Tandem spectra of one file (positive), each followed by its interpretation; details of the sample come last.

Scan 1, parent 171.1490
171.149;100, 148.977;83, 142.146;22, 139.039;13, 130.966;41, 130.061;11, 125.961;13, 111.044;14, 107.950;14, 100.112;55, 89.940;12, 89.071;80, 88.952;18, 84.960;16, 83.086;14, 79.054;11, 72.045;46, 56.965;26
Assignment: Ion C9H19N2O+, likely [M+H]+ of C9H18N2O; structure open. RT = 33 s

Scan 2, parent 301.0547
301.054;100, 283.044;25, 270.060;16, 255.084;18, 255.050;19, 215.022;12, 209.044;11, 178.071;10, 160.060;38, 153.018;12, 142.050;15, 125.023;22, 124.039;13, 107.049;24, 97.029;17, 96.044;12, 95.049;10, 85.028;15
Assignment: Tentative composition C12H13O9+. Confidence 0.59. RT = 26 s.
Possible structures for C12H12O9 [M+H]+ (probability): O=C1C=CC(C(=O)C2(O)OC(CO)C(O)C2O)C(=O)C1=O 5%; O=C(O)c1cc(C2(O)COC3C(O)COC32)c(C(=O)O)o1 3%; O=C1C=C(C(=O)C2(O)OC(CO)C(O)C2O)C(=O)C(=O)C1 3%; other 89%
Peak formulas, by exact mass: 301.054 C12H13O9+ (precursor); 283.044 C12H11O8+; 255.050 C11H11O7+; 209.044 C10H9O5+; 153.018 C7H5O4+; 125.023 C6H5O3+; 107.049 C7H7O+; 97.029 C5H5O2+; 95.049 C6H7O+; 85.028 C4H5O2+

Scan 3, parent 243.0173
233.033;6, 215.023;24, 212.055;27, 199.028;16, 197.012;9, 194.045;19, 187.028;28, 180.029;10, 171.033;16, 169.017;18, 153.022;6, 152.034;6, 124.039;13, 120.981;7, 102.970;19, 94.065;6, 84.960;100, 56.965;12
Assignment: Likely calcium adduct ion: CaC8H11O6+. Confidence 0.90. RT = 26 s

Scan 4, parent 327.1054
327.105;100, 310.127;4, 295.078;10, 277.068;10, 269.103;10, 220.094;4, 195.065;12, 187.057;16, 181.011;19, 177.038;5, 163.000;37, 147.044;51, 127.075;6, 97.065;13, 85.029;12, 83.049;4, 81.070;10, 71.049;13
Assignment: Ranked ion formulas (unconfirmed): C13H20NaO8+, score 0.19. Neutral losses: CH4O to 295.078, C5H8O4 to 195.065. Small ions: 85.029 C4H5O2+, 81.070 C6H9+. RT = 33 s

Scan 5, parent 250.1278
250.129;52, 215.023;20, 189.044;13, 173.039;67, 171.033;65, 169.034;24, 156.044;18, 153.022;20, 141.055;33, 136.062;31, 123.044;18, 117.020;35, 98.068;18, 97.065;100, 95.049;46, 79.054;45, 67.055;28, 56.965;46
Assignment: Tentative composition C10H20NO6+. This scan alone may not settle the call. RT = 25 s

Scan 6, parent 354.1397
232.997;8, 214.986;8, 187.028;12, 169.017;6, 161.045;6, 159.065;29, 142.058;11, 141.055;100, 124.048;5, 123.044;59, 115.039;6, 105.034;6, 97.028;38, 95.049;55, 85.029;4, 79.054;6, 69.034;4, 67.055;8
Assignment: Tentative composition C13H24NO10+. This ion alone may not settle the call. Confidence 0.82. RT = 31 s.
Peak formulas, by exact mass: 161.045 C6H9O5+; 159.065 C7H11O4+; 141.055 C7H9O3+; 123.044 C7H7O2+; 115.039 C5H7O3+; 105.034 C7H5O+; 97.028 C5H5O2+; 95.049 C6H7O+; 79.054 C6H7+; 69.034 C4H5O+; 67.055 C5H7+

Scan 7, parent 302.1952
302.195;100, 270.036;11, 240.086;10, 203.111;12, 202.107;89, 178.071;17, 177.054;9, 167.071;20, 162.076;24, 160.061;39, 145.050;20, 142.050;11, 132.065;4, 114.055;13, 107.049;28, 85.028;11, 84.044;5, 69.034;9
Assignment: Tentative composition C15H28NO5+. This scan alone may not settle the call. Confidence 0.75. RT = 32 s.
Possible structures for C15H27NO5 [M+H]+ (probability): CC1(C)CC(OC(=O)CCC(=O)O)CC(C)(C)N1CCO 44%; other 56%
Peak formulas, by exact mass: 302.195 C15H28NO5+ (precursor); 202.107 C9H16NO4+; 178.071 C6H12NO5+; 162.076 C6H12NO4+; 160.061 C6H10NO4+; 145.050 C6H9O4+; 142.050 C6H8NO3+; 132.065 C5H10NO3+; 114.055 C5H8NO2+; 107.049 C7H7O+; 85.028 C4H5O2+; 84.044 C4H6NO+; 69.034 C4H5O+

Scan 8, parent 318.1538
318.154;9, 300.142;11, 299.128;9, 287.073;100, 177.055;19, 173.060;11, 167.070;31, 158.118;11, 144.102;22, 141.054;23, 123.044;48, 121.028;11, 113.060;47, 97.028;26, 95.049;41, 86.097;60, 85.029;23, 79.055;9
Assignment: Tentative composition C14H24NO7+. Confidence 0.51. RT = 30 s.
Peak formulas, by exact mass: 318.154 C14H24NO7+ (precursor); 173.060 C11H9O2+; 167.070 C9H11O3+; 158.118 C8H16NO2+; 144.102 C7H14NO2+; 141.054 C7H9O3+; 123.044 C7H7O2+; 121.028 C7H5O2+; 113.060 C6H9O2+; 97.028 C5H5O2+; 95.049 C6H7O+; 86.097 C5H12N+; 85.029 C4H5O2+; 79.055 C6H7+

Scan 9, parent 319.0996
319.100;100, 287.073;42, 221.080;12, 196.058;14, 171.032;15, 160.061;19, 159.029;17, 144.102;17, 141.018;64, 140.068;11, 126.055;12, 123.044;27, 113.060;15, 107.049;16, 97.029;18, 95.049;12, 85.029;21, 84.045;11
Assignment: Neutral losses: CH4O to 287.073. Small ions: 85.029 C4H5O2+, 84.045 C4H6NO+. Possible markers: 84.045 (glutamate or glutamine fragment). RT = 25 s

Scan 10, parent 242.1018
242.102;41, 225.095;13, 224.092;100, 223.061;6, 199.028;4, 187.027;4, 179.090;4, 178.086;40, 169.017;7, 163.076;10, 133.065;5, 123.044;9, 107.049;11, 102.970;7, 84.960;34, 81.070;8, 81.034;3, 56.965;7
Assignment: Ion C11H16NO5+, likely [M+H]+ of C11H15NO5; structure open. Confidence 0.80. RT = 34 s.
Peak formulas, by exact mass: 242.102 C11H16NO5+ (precursor); 224.092 C11H14NO4+; 178.086 C10H12NO2+; 163.076 C10H11O2+; 133.065 C9H9O+; 123.044 C7H7O2+; 107.049 C7H7O+; 81.070 C6H9+

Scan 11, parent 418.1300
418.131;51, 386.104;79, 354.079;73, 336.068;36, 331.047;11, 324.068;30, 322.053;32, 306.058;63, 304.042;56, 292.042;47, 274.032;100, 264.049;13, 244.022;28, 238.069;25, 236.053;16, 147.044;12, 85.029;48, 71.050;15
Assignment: Neutral losses: CH4O to 386.104, C6H12O6 to 238.069. Small ions: 85.029 C4H5O2+, 71.050 C4H7O+. RT = 30 s

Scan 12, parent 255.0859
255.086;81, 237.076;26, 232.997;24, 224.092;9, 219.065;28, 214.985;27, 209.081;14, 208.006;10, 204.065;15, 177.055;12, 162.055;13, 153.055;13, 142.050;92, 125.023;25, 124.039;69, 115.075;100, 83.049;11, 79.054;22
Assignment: Tentative composition C12H15O6+. Confidence 0.82. RT = 31 s.
Possible structures for C12H14O6 [M+H]+ (probability): CC1OC1c1cc2c(c(=O)o1)C(O)C(O)C(C)O2 5%; COc1cc(CCC(=O)O)cc(CC(=O)O)c1O 4%; 4-(4-hydroxy-6-oxo-5-propanoylpyran-2-yl)butanoic acid, CCC(=O)c1c(O)cc(CCCC(=O)O)oc1=O 4%; Csypyrone B3, CC(=O)c1c(O)cc(CCCCC(=O)O)oc1=O 4%; other 83%
Peak formulas, by exact mass: 255.086 C12H15O6+ (precursor); 237.076 C12H13O5+; 219.065 C12H11O4+; 209.081 C11H13O4+; 177.055 C10H9O3+; 153.055 C8H9O3+; 125.023 C6H5O3+; 115.075 C6H11O2+; 83.049 C5H7O+; 79.054 C6H7+

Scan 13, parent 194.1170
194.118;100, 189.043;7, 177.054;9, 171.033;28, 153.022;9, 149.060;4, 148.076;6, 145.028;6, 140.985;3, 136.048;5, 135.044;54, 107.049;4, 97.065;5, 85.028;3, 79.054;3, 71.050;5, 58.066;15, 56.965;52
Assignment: Ion C11H16NO2+, likely [M+H]+ of C11H15NO2; structure open. RT = 26 s

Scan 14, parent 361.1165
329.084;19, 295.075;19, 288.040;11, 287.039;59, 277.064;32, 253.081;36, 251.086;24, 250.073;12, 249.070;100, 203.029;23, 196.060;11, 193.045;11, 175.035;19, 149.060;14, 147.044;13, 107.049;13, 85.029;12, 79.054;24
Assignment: Small ions: 85.029 C4H5O2+, 79.054 C6H7+. RT = 26 s

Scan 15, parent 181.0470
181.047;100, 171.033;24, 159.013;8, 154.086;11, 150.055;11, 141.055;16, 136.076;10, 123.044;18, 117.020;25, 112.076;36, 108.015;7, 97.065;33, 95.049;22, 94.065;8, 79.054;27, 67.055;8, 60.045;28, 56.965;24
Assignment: Small ions: 79.054 C6H7+, 67.055 C5H7+, 60.045 C2H6NO+. RT = 26 s

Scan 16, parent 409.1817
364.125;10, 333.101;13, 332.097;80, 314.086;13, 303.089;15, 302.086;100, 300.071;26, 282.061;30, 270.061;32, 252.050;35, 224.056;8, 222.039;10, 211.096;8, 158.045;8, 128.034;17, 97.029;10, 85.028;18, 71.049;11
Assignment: Tentative composition C16H29N2O10+. This scan alone may not settle the call. RT = 30 s

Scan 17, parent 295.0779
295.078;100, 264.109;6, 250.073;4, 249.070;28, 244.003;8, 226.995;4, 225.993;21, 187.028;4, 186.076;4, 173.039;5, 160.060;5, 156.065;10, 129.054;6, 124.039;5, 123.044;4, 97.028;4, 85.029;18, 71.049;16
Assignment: Tentative composition C12H16NaO7+. This scan alone may not settle the call. RT = 27 s

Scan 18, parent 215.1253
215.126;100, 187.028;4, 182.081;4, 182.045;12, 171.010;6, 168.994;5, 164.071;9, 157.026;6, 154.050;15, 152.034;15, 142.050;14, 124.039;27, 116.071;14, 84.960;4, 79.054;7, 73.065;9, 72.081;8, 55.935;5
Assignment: Small ions: 142.050 C6H8NO3+, 72.081 C4H10N+. RT = 33 s

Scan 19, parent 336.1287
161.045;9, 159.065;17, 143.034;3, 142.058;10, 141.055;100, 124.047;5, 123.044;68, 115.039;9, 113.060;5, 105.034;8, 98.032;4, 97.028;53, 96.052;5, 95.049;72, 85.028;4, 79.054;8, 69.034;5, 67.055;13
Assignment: Ion C13H22NO9+, likely [M+NH4]+ of C13H18O9; structure open. Confidence 0.82. RT = 30 s.
Peak formulas, by exact mass: 161.045 C6H9O5+; 159.065 C7H11O4+; 141.055 C7H9O3+; 123.044 C7H7O2+; 115.039 C5H7O3+; 113.060 C6H9O2+; 105.034 C7H5O+; 97.028 C5H5O2+; 95.049 C6H7O+; 79.054 C6H7+; 69.034 C4H5O+; 67.055 C5H7+

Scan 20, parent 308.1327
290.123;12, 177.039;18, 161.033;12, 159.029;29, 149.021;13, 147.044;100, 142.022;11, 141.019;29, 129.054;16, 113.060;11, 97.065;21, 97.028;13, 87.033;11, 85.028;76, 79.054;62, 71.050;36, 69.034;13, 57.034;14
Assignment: Tentative composition C12H22NO8+. Confidence 0.73. RT = 34 s.
Peak formulas, by exact mass: 290.123 C12H20NO7+; 177.039 C6H9O6+; 159.029 C6H7O5+; 141.019 C6H5O4+; 129.054 C6H9O3+; 113.060 C6H9O2+; 97.065 C6H9O+; 97.028 C5H5O2+; 85.028 C4H5O2+; 79.054 C6H7+; 71.050 C4H7O+; 69.034 C4H5O+; 57.034 C3H5O+

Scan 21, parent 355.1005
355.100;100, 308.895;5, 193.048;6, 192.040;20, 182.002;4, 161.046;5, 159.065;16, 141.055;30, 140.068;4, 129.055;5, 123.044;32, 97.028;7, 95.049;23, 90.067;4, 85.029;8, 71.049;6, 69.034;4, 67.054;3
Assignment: Tentative composition C16H19O9+. This scan alone may not settle the call. Confidence 0.80. RT = 34 s.
Possible structures for C16H18O9 [M+H]+ (probability): Cc1cc(=O)c2ccc(O)c(OC3OC(CO)C(O)C(O)C3O)c2o1 6%; C=Cc1oc2c(O)c(OC3OC(CO)C(O)C(O)C3O)ccc2c1O 4%; CC=C1Oc2c(ccc(OC3OC(CO)C(O)C(O)C3O)c2O)C1=O 3%; other 87%
Peak formulas, by exact mass: 355.100 C16H19O9+ (precursor); 159.065 C7H11O4+; 141.055 C7H9O3+; 129.055 C6H9O3+; 123.044 C7H7O2+; 97.028 C5H5O2+; 95.049 C6H7O+; 85.029 C4H5O2+; 71.049 C4H7O+; 69.034 C4H5O+; 67.054 C5H7+

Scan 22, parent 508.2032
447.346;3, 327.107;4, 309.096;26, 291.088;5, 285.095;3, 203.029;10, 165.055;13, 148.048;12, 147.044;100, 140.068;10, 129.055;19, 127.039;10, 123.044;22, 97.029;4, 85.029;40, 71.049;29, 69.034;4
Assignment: Tentative composition C21H34NO13+. Confidence 0.61. RT = 32 s.
Peak formulas, by exact mass: 165.055 C9H9O3+; 129.055 C6H9O3+; 127.039 C6H7O3+; 123.044 C7H7O2+; 85.029 C4H5O2+; 71.049 C4H7O+

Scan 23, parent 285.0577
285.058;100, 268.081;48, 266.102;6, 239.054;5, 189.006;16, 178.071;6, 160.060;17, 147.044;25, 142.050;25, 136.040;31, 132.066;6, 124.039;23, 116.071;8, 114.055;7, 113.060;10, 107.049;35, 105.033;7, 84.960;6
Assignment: Neutral losses: CH2O2 to 239.054. Small ions: 142.050 C6H8NO3+, 132.066 C5H10NO3+, 114.055 C5H8NO2+. RT = 34 s

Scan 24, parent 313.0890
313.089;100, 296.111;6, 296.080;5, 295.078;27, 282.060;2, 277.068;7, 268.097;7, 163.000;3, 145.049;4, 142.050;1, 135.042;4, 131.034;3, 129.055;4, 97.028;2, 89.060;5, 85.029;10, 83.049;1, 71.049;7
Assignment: Ion C12H18NaO8+, likely [M+Na]+ of C12H18O8; structure open. Confidence 0.89. RT = 25 s.
Possible structures for C12H18O8 [M+Na]+ (probability): CC(=O)C1(O)C(C)OC(O)C(O)(C(C)=O)C1(O)C(C)=O 7%; O=C1CCCCC(=O)C(O)(C(O)C(O)C(O)CO)C1=O 6%; CC=CC=CC(=O)OC(=O)C(O)C(O)C(O)C(O)CO 6%; CC(=O)C1(O)OC(C)C(O)C(O)(C(C)=O)C1(O)C(C)=O 5%; other 76%
Peak formulas, by exact mass: 313.089 C12H18NaO8+ (precursor); 295.078 C12H16NaO7+; 163.000 C6H4NaO4+; 145.049 C6H9O4+; 135.042 C6H8NaO2+; 131.034 C5H7O4+; 129.055 C6H9O3+; 97.028 C5H5O2+; 89.060 C4H9O2+; 85.029 C4H5O2+; 83.049 C5H7O+; 71.049 C4H7O+

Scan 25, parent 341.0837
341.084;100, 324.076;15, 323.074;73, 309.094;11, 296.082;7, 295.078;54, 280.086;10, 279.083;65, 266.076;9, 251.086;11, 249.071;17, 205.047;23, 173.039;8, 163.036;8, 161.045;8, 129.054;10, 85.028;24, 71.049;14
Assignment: Tentative composition C13H18NaO9+. This scan alone may not settle the call. Confidence 0.70. RT = 30 s.
Peak formulas, by exact mass: 341.084 C13H18NaO9+ (precursor); 323.074 C13H16NaO8+; 295.078 C12H16NaO7+; 279.083 C12H16NaO6+; 266.076 C11H15NaO6+•; 205.047 C9H10NaO4+; 163.036 C7H8NaO3+; 161.045 C6H9O5+; 129.054 C6H9O3+; 85.028 C4H5O2+; 71.049 C4H7O+

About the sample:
Source: Mus musculus
Instrument: Q Exactive
Preparation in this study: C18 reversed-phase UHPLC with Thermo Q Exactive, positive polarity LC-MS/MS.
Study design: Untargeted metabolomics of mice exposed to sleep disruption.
Run details: method: C18 reversed-phase UHPLC, positive mode, Q Exactive; treatment: sleep disruption (group not specified); strain: C57BL/6N
Study: ONR MouseStudy
